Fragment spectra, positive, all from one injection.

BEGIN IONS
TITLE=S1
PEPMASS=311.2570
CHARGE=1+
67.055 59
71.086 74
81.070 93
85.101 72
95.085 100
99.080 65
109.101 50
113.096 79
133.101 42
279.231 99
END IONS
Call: A weak lead: FA 18:2;O methyl ester, C19H34O3, [M+H]+. Confidence 0.64. tR 384 s.
Fragment ions: 67.055 = C5H7+ | 71.086 = C5H11+ | 81.070 = C6H9+ | 85.101 = C6H13+ | 95.085 = C7H11+ | 99.080 = C6H11O+ | 109.101 = C8H13+ | 113.096 = C7H13O+ | 279.231 = C18H31O2+ (loss of CH4O)

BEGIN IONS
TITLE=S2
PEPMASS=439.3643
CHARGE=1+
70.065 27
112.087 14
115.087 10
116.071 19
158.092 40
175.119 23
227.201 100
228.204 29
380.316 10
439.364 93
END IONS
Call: Likely the lipid FA 18:1 amide of arginine (C24H46N4O3, [M+H]+). Confidence 0.86. tR 398 s.
Fragment ions: 70.065 = C4H8N+ | 112.087 = C5H10N3+ | 115.087 = C5H11N2O+ | 116.071 = C5H10NO2+ | 158.092 = C6H12N3O2+ | 175.119 = C6H15N4O2+ | 227.201 = C14H27O2+ | 380.316 = C23H42NO3+ (loss of CH5N3) | 439.364 = precursor

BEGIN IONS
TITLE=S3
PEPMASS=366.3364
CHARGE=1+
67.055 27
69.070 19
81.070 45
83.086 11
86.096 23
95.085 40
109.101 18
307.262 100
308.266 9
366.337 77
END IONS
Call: A weak lead: FA 18:2 ester of choline, C23H44NO2, [M]+. Confidence 0.52. tR 419 s.
Fragment ions: 67.055 = C5H7+ | 69.070 = C5H9+ | 81.070 = C6H9+ | 83.086 = C6H11+ | 86.096 = C5H12N+ | 95.085 = C7H11+ | 109.101 = C8H13+ | 307.262 = C20H35O2+ (loss of C3H9N) | 366.337 = precursor

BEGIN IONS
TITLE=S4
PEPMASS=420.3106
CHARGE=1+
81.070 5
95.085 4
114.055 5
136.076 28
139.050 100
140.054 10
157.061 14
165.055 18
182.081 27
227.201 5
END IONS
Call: The ion is C25H42NO4+. Much of the strong signal is not assigned to this ion. tR 436 s.

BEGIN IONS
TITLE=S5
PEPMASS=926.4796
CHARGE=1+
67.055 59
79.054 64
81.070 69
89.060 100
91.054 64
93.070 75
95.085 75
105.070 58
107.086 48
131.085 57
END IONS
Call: Fragments with one fitting formula: 131.085 C10H11+, 107.086 C8H11+, 105.070 C8H9+, 95.085 C7H11+, 93.070 C7H9+, 91.054 C7H7+, 89.060 C4H9O2+, 81.070 C6H9+, 79.054 C6H7+, 67.055 C5H7+. Formula: undetermined. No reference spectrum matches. tR 437 s.

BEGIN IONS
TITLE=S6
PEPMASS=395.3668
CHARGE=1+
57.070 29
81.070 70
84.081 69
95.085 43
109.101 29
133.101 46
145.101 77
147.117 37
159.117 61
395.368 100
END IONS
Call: Fragments with one fitting formula: 159.117 C12H15+, 147.117 C11H15+, 145.101 C11H13+, 109.101 C8H13+, 95.085 C7H11+, 84.081 C5H10N+, 81.070 C6H9+, 57.070 C4H9+. Formula: undetermined. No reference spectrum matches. tR 446 s.

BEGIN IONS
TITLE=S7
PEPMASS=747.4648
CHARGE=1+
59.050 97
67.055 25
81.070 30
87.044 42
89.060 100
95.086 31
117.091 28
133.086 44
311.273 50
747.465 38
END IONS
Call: Fragments with one fitting formula: 95.086 C7H11+, 89.060 C4H9O2+, 87.044 C4H7O2+, 81.070 C6H9+, 67.055 C5H7+, 59.050 C3H7O+. Candidate ion formulas, none certain: C42H67O11+ (100% of fragment height). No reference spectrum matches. tR 450 s.

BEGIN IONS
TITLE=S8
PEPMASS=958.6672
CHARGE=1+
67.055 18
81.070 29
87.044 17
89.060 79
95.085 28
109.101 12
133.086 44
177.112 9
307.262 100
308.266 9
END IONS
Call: Ion formula probably C48H96NO17+. Confidence 0.62. tR 451 s.
Structure candidates for C48H92O17 [M+NH4]+, most likely first: CCCCCC=CCC=CCCCCCCCC(=O)OCCOCCOCCOCCOCCOCCOCCOCCOCCOCCOCCOCCOCCOCCOCCO (in silico), p=15% | other, p=85%
Fragment ions: 67.055 = C5H7+ | 81.070 = C6H9+ | 87.044 = C4H7O2+ | 89.060 = C4H9O2+ | 95.085 = C7H11+ | 109.101 = C8H13+ | 177.112 = C8H17O4+ | 307.262 = C20H35O2+

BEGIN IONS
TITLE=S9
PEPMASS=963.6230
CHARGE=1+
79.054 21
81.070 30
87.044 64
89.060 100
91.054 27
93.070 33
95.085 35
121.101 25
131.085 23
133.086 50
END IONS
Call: Fragments with one fitting formula: 131.085 C10H11+, 121.101 C9H13+, 95.085 C7H11+, 93.070 C7H9+, 91.054 C7H7+, 89.060 C4H9O2+, 87.044 C4H7O2+, 81.070 C6H9+, 79.054 C6H7+. Formula: undetermined. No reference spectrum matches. tR 451 s.

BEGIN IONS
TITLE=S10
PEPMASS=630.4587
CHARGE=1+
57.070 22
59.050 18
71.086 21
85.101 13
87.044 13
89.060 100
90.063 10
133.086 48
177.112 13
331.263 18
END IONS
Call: Fragments with one fitting formula: 89.060 C4H9O2+, 87.044 C4H7O2+, 85.101 C6H13+, 71.086 C5H11+, 59.050 C3H7O+, 57.070 C4H9+. Candidate ion formulas, none certain: C34H64NO9+ (92% of fragment height). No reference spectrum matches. tR 457 s.

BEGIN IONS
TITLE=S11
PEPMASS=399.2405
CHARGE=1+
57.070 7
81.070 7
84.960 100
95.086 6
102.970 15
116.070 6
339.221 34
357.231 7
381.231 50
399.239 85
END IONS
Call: Mass differences fit H2O to 381.231, C2H4O2 to 339.221. Fragments with one fitting formula: 116.070 C5H10NO2+, 95.086 C7H11+, 81.070 C6H9+, 57.070 C4H9+. Formula: undetermined. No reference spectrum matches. tR 470 s.

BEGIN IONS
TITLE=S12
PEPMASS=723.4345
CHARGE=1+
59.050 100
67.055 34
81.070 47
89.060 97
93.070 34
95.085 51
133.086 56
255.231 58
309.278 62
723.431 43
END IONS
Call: Ion formula probably C39H63O12+. This scan alone may not settle the call. Confidence 0.66. tR 480 s.
Fragment ions: 59.050 = C3H7O+ | 67.055 = C5H7+ | 81.070 = C6H9+ | 89.060 = C4H9O2+ | 93.070 = C7H9+ | 95.085 = C7H11+ | 255.231 = C16H31O2+ | 309.278 = C20H37O2+ | 723.431 = precursor

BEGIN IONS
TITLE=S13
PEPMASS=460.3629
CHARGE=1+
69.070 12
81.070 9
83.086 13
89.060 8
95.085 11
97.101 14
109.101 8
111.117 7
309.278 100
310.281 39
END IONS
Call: Ion C25H50NO6+, likely [M+NH4]+ of C25H46O6; structure open. This scan alone may not settle the call. Confidence 0.83. tR 490 s.
Fragment ions: 69.070 = C5H9+ | 81.070 = C6H9+ | 83.086 = C6H11+ | 95.085 = C7H11+ | 97.101 = C7H13+ | 109.101 = C8H13+ | 111.117 = C8H15+ | 309.278 = C20H37O2+

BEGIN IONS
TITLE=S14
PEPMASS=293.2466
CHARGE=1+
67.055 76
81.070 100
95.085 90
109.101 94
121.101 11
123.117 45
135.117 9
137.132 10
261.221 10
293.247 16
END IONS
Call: A weak lead: FA 18:3 methyl ester, C19H32O2, [M+H]+. Confidence 0.84. tR 500 s.
Fragment ions: 67.055 = C5H7+ | 81.070 = C6H9+ | 95.085 = C7H11+ | 109.101 = C8H13+ | 121.101 = C9H13+ | 123.117 = C9H15+ | 135.117 = C10H15+ | 137.132 = C10H17+ | 261.221 = C18H29O+ (loss of CH4O) | 293.247 = precursor

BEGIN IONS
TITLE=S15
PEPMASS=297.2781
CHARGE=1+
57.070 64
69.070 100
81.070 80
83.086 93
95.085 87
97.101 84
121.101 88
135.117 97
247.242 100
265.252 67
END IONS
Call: A weak lead: FA 18:1 methyl ester, C19H36O2, [M+H]+. Confidence 0.65. tR 531 s.
Fragment ions: 57.070 = C4H9+ | 69.070 = C5H9+ | 81.070 = C6H9+ | 83.086 = C6H11+ | 95.085 = C7H11+ | 97.101 = C7H13+ | 121.101 = C9H13+ | 135.117 = C10H15+ | 247.242 = C18H31+ (loss of CH6O2) | 265.252 = C18H33O+ (loss of CH4O)

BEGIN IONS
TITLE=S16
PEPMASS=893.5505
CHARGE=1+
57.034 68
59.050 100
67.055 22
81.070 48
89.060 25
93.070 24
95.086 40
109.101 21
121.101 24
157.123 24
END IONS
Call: Fragments with one fitting formula: 157.123 C9H17O2+, 121.101 C9H13+, 109.101 C8H13+, 95.086 C7H11+, 93.070 C7H9+, 89.060 C4H9O2+, 81.070 C6H9+, 67.055 C5H7+, 59.050 C3H7O+, 57.034 C3H5O+. Formula: undetermined. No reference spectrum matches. tR 540 s.

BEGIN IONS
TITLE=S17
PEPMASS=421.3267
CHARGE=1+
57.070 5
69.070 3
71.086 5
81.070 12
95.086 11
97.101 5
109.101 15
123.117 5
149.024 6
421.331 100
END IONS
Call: Fragments with one fitting formula: 123.117 C9H15+, 109.101 C8H13+, 97.101 C7H13+, 95.086 C7H11+, 81.070 C6H9+, 71.086 C5H11+, 69.070 C5H9+, 57.070 C4H9+. Formula: undetermined. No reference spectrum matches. tR 555 s.

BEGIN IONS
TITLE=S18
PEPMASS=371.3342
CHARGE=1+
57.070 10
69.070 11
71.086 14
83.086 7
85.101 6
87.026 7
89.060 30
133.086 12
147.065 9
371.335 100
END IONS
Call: Fragments with one fitting formula: 89.060 C4H9O2+, 85.101 C6H13+, 83.086 C6H11+, 71.086 C5H11+, 69.070 C5H9+, 57.070 C4H9+. Formula: undetermined. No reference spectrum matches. tR 556 s.

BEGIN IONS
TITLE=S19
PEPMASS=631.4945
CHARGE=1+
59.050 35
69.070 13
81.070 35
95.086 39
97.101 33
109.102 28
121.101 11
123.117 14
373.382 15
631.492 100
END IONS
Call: Fragments with one fitting formula: 123.117 C9H15+, 121.101 C9H13+, 109.102 C8H13+, 97.101 C7H13+, 95.086 C7H11+, 81.070 C6H9+, 69.070 C5H9+, 59.050 C3H7O+. Candidate ion formulas, none certain: C39H67O6+ (91% of fragment height). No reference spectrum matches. tR 558 s.

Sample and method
Species: Homo sapiens
MS platform: Q Exactive
Study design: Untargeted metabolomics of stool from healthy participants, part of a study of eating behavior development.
Extract: ethanol-water (9:1)
Clinical group: healthy
Material: stool
Method: C18 RP-UHPLC, Q Exactive, positive mode
Study: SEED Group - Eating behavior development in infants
